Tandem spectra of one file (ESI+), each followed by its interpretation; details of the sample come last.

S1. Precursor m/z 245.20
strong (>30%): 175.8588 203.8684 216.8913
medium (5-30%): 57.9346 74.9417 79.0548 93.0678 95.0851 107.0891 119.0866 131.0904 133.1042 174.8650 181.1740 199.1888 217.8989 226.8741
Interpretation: Likely inorganic or metal-containing ion. A better scan would help confirm this. Observed at 17.8 min.

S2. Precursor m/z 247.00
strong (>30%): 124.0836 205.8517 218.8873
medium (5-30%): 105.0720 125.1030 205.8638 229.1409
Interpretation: Likely inorganic or metal-containing ion. Observed at 17.8 min.

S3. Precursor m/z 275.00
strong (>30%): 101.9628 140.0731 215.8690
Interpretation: Likely inorganic or metal-containing ion. A better scan would help confirm this. Observed at 17.8 min.

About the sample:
Sample origin: Mus musculus
MS platform: ABI Sciex 5600 TripleTOF
Preparation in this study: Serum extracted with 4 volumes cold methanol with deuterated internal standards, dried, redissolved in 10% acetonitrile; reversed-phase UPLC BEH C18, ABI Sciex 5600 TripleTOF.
Treatment: none (chow diet)
Genotype: Ahr heterozygous (Ahr+/-)
Material: serum
This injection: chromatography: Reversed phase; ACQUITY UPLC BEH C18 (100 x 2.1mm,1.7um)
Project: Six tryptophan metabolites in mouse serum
